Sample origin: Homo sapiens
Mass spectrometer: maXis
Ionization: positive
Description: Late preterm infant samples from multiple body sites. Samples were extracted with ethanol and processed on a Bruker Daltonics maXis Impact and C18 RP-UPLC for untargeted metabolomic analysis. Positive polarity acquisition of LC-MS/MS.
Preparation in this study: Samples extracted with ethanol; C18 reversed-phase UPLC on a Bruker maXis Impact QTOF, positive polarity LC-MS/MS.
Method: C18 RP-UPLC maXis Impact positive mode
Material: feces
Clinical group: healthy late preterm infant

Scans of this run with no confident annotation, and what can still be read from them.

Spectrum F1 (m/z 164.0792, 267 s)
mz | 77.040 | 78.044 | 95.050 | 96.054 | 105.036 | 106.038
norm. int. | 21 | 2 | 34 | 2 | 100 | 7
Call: The ion is C10H11O2+. What was isolated is the M+1 isotope of that ion.

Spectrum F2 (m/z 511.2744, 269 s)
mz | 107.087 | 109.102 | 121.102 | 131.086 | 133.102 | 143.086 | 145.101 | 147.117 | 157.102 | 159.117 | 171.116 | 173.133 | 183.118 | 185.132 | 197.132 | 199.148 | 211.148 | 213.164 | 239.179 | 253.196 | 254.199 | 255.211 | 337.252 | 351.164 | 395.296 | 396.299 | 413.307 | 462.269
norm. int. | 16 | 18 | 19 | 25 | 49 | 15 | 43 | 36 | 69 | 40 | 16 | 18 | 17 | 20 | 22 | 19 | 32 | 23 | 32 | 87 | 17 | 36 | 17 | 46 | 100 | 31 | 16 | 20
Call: C27H43O7S+; most likely C27H42O7S as [M+H]+. No structure assigned. Likely class: Steroids and steroid derivatives.
Peak assignments: 413.307 C27H41O3+; 395.296 C24H43O2S+; 351.164 C19H27O4S+; 337.252 C24H33O+; 255.211 C19H27+; 253.196 C19H25+; 239.179 C18H23+; 213.164 C16H21+; 211.148 C16H19+; 199.148 C15H19+; 197.132 C15H17+; 185.132 C14H17+; 183.118 C14H15+; 173.133 C13H17+; 171.116 C13H15+; 159.117 C12H15+; 157.102 C12H13+; 147.117 C11H15+; 145.101 C11H13+; 143.086 C11H11+; 133.102 C10H13+; 131.086 C10H11+; 121.102 C9H13+; 109.102 C8H13+; 107.087 C8H11+

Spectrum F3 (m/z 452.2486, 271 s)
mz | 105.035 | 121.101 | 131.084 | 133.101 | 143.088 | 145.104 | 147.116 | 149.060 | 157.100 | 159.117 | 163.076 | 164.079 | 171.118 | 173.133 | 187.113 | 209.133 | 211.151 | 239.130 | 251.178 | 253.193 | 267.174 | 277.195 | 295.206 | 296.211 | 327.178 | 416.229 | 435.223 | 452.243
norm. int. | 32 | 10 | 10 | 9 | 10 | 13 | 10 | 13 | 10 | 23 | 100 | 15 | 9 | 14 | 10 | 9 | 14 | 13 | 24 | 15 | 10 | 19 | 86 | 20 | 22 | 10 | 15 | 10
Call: Tentative composition C24H38NO5S+. A better scan would help confirm this.
Peak assignments: 452.243 precursor; 435.223 C24H35O5S+; 416.229 C24H34NO3S+; 327.178 C21H27OS+; 295.206 C21H27O+; 277.195 C21H25+; 267.174 C19H23O+; 253.193 C19H25+; 251.178 C19H23+; 209.133 C16H17+; 187.113 C13H15O+; 173.133 C13H17+; 171.118 C13H15+; 163.076 C10H11O2+; 159.117 C12H15+; 157.100 C12H13+; 149.060 C9H9O2+; 147.116 C11H15+; 145.104 C8H17S+; 133.101 C10H13+; 131.084 C10H11+; 121.101 C9H13+; 105.035 C7H5O+

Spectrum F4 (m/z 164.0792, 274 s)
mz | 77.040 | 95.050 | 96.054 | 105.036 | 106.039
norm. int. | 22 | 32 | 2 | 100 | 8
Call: The ion is C10H11O2+. What was isolated is the M+1 isotope of that ion.

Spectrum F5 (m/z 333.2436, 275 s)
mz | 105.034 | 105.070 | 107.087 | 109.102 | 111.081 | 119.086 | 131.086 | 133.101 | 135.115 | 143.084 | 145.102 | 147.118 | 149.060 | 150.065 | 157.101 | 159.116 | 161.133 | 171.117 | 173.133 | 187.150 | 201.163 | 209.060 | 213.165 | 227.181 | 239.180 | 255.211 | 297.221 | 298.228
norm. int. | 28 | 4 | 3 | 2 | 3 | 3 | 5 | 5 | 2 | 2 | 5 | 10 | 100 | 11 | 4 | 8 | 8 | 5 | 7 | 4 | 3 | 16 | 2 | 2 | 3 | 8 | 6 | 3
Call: Tentative composition C21H33O3+.
Candidates for C21H32O3 [M+H]+, with the chance of each: 6% 17alpha-hydroxypregnenolone, CC(=O)C1(O)CCC2C3CC=C4CC(O)CCC4(C)C3CCC21C; 4% Alfaxalone, CC(=O)C1CCC2C3CCC4CC(O)CCC4(C)C3C(=O)CC12C; 90% other
Peak assignments: 297.221 C21H29O+; 255.211 C19H27+; 173.133 C13H17+; 171.117 C13H15+; 161.133 C12H17+; 159.116 C12H15+; 149.060 C9H9O2+; 147.118 C11H15+; 145.102 C11H13+; 133.101 C10H13+; 131.086 C10H11+; 105.034 C7H5O+

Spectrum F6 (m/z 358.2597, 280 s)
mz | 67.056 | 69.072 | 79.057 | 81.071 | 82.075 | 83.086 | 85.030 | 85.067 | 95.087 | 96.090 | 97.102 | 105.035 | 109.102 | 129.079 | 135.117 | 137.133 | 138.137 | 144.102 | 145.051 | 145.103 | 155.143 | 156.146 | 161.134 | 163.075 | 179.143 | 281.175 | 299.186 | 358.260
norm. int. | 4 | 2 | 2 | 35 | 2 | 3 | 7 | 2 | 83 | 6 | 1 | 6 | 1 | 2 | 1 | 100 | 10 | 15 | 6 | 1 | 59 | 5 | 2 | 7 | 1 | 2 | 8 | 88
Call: C19H36NO5+; most likely C19H35NO5 as [M+H]+. No structure assigned.
Peak assignments: 358.260 precursor; 299.186 C16H27O5+; 163.075 C10H11O2+; 155.143 C10H19O+; 145.051 C6H9O4+; 144.102 C7H14NO2+; 137.133 C10H17+; 105.035 C7H5O+; 95.087 C7H11+; 85.030 C4H5O2+; 81.071 C6H9+; 67.056 C5H7+

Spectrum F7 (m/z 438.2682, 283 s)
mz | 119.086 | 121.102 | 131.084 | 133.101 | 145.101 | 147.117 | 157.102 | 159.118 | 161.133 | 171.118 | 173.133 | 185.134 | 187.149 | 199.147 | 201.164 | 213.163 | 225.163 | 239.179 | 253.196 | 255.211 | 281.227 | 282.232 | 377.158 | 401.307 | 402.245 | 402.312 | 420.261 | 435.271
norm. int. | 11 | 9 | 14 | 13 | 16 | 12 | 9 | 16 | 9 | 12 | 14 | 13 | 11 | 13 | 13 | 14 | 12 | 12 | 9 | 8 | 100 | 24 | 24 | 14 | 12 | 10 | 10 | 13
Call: C24H40NO4S+; most likely C24H39NO4S as [M+H]+. No structure assigned. Likely class: Steroids and steroid derivatives.
Peak assignments: 420.261 C24H38NO3S+; 402.245 C24H36NO2S+; 281.227 C21H29+; 255.211 C19H27+; 253.196 C19H25+; 239.179 C18H23+; 225.163 C17H21+; 213.163 C16H21+; 201.164 C15H21+; 199.147 C15H19+; 187.149 C14H19+; 185.134 C14H17+; 173.133 C13H17+; 171.118 C13H15+; 161.133 C12H17+; 159.118 C12H15+; 157.102 C12H13+; 147.117 C11H15+; 145.101 C11H13+; 133.101 C10H13+; 131.084 C10H11+; 121.102 C9H13+; 119.086 C9H11+

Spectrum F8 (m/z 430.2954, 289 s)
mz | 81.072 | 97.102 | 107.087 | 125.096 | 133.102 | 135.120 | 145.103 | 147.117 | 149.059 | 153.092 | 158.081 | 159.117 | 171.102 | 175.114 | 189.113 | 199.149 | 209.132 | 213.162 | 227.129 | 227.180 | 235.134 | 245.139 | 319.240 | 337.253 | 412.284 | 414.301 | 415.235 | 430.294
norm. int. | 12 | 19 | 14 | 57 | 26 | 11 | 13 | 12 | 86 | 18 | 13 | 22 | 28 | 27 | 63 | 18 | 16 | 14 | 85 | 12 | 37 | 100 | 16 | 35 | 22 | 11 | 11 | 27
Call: C24H41NNaO4+; most likely C24H41NO4 as [M+Na]+. No structure assigned. Likely class: Steroids and steroid derivatives. This ion alone may not settle the call.
Peak assignments: 430.294 precursor; 412.284 C24H39NNaO3+; 227.129 C12H19O4+; 199.149 C15H19+; 189.113 C9H17O4+; 175.114 C12H15O+; 171.102 C9H15O3+; 159.117 C12H15+; 153.092 C9H13O2+; 147.117 C11H15+; 145.103 C11H13+; 133.102 C10H13+; 125.096 C8H13O+; 107.087 C8H11+; 97.102 C7H13+

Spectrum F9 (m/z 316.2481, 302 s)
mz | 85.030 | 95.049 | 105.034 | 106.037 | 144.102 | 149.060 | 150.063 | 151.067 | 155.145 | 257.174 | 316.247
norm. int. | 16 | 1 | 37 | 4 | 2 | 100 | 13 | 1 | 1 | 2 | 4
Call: Tentative composition C17H34NO4+.
Peak assignments: 316.247 precursor; 149.060 C9H9O2+; 105.034 C7H5O+; 85.030 C4H5O2+

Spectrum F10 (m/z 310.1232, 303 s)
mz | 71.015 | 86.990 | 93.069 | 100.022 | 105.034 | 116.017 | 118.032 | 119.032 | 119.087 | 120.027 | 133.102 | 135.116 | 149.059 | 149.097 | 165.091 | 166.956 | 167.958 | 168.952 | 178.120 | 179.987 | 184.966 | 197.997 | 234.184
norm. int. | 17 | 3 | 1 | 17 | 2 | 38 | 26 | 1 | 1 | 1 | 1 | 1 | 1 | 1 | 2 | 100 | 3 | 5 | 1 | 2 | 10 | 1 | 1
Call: Tentative composition C12H25NO4PS+.
Candidates for C12H24NO4PS [M+H]+, with the chance of each: 13% CCCCOP(=O)(OCCCC)SC=CC(=O)NC (in silico); 87% other
Peak assignments: 166.956 C3H4O4PS+; 118.032 C4H8NOS+; 116.017 C4H6NOS+; 100.022 C4H6NS+

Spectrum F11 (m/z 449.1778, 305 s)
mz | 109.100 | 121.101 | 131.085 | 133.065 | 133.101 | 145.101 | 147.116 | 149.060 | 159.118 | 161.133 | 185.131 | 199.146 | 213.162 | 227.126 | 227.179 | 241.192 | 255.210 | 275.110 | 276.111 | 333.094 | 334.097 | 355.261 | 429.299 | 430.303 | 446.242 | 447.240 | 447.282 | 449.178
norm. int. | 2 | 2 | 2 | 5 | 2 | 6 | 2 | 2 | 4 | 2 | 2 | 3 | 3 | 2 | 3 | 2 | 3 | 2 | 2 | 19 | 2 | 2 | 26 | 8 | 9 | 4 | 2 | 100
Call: Tentative composition C21H30NaO9+. A better scan would help confirm this.

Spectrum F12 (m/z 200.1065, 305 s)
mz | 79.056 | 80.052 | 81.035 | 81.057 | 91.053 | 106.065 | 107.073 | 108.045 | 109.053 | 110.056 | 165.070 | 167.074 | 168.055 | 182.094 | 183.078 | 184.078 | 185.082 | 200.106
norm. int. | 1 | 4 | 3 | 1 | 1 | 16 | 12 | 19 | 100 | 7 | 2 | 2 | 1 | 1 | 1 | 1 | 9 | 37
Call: Tentatively 3-(4-methylanilino)phenol, Cc1ccc(Nc2cccc(O)c2)cc1 or a related isomer (C13H13NO, [M+H]+). Likely class: Benzene and substituted derivatives.
Peak assignments: 200.106 precursor; 108.045 C6H6NO+; 106.065 C7H8N+

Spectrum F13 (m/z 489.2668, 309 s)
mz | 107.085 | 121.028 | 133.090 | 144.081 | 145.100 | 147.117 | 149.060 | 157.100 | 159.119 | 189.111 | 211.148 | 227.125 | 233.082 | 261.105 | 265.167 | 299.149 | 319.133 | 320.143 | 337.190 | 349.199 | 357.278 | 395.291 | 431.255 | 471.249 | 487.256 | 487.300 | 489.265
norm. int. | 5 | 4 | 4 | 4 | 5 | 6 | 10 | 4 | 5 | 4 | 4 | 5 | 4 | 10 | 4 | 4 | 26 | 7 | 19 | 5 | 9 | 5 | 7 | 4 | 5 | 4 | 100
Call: C22H42NaO10+; most likely C22H42O10 as [M+Na]+. No structure assigned. A better scan would help confirm this.
Peak assignments: 489.265 precursor; 349.199 C20H29O5+; 337.190 C15H29O8+; 319.133 C12H24NaO8+; 299.149 C13H24NaO6+; 265.167 C12H25O6+; 227.125 C10H20NaO4+; 189.111 C9H17O4+; 159.119 C12H15+; 149.060 C9H9O2+; 147.117 C11H15+

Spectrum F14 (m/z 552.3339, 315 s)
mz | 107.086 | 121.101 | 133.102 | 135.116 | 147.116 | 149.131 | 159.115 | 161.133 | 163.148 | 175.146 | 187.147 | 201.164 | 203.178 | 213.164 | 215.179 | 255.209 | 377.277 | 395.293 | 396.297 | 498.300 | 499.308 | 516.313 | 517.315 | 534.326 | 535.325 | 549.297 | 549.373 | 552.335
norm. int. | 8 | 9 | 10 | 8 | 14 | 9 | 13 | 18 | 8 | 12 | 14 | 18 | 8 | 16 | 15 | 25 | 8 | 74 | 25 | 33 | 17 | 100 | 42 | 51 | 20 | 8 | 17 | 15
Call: Tentative composition C30H50NO6S+. A better scan would help confirm this.
Peak assignments: 552.335 precursor; 534.326 C30H48NO5S+; 516.313 C30H46NO4S+; 499.308 C27H47O6S+; 498.300 C30H44NO3S+; 395.293 C27H39O2+; 255.209 C19H27+; 215.179 C16H23+; 213.164 C16H21+; 203.178 C15H23+; 201.164 C15H21+; 187.147 C14H19+; 163.148 C12H19+; 161.133 C12H17+; 149.131 C11H17+; 147.116 C11H15+; 135.116 C10H15+; 133.102 C10H13+; 121.101 C9H13+; 107.086 C8H11+

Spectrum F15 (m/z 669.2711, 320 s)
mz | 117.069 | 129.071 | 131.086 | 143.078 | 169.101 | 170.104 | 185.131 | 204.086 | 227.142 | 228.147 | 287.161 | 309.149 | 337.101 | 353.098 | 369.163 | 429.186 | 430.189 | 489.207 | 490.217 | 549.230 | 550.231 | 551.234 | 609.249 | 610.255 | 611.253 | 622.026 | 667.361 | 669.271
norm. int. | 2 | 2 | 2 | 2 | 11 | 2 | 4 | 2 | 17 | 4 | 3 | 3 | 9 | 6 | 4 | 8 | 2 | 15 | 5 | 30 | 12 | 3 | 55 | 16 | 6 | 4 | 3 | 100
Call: Tentative composition C30H46NaO15+. A better scan would help confirm this.
Peak assignments: 669.271 precursor; 609.249 C28H42NaO13+; 489.207 C24H34NaO9+; 429.186 C22H30NaO7+; 129.071 C10H9+

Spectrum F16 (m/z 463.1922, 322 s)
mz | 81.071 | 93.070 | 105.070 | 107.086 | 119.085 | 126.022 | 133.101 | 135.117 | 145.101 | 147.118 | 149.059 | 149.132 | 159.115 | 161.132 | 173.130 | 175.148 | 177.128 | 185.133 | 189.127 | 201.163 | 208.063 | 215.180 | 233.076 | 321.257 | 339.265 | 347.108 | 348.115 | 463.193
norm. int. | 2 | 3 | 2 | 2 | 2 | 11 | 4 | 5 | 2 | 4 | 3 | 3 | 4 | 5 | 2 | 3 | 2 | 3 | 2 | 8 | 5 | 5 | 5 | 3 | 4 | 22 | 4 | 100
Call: Tentative composition C22H32NaO9+. A better scan would help confirm this.
Peak assignments: 463.193 precursor; 347.108 C16H20NaO7+; 233.076 C11H14NaO4+; 177.128 C12H17O+; 149.132 C11H17+; 147.118 C11H15+; 145.101 C11H13+; 135.117 C10H15+; 119.085 C9H11+; 107.086 C8H11+; 105.070 C8H9+; 93.070 C7H9+; 81.071 C6H9+

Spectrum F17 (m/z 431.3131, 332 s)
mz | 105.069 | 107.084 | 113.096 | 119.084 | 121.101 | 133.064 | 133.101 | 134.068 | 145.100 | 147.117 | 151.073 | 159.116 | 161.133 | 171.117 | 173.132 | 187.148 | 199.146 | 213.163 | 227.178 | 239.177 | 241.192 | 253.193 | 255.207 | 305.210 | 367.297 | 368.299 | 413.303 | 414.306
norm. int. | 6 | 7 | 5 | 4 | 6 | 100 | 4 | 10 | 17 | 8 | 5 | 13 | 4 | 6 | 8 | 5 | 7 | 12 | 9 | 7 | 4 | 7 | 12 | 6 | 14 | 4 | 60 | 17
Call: Tentative composition C27H43O4+. A better scan would help confirm this.
Peak assignments: 413.303 C27H41O3+; 367.297 C26H39O+; 305.210 C19H29O3+; 253.193 C19H25+; 227.178 C17H23+; 213.163 C16H21+; 199.146 C15H19+; 187.148 C14H19+; 173.132 C13H17+; 171.117 C13H15+; 161.133 C12H17+; 159.116 C12H15+; 147.117 C11H15+; 145.100 C11H13+; 133.101 C10H13+; 133.064 C9H9O+; 121.101 C9H13+; 113.096 C7H13O+; 107.084 C8H11+; 105.069 C8H9+

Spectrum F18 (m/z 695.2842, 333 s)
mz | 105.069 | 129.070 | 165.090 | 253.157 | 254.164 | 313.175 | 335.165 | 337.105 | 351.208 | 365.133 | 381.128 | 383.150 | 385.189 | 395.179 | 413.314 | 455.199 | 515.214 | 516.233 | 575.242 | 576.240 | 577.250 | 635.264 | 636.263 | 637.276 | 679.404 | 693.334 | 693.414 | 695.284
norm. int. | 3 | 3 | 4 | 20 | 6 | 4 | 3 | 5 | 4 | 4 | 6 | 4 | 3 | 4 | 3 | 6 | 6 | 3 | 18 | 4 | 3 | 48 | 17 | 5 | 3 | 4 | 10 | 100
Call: Tentative composition C32H48NaO15+.
Peak assignments: 695.284 precursor; 635.264 C30H44NaO13+; 313.175 C18H26NaO3+; 129.070 C10H9+

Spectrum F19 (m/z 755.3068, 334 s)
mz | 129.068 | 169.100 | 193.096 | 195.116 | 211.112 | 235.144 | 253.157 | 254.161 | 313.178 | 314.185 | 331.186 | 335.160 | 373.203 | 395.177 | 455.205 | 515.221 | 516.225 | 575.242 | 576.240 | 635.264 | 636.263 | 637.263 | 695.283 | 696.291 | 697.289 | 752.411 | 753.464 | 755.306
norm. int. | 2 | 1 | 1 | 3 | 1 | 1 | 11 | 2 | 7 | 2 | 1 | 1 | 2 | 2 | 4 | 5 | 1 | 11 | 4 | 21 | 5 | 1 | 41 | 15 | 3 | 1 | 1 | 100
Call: Tentative composition C34H52NaO17+.
Peak assignments: 755.306 precursor; 695.283 C32H48NaO15+; 575.242 C28H40NaO11+; 515.221 C26H36NaO9+; 455.205 C24H32NaO7+
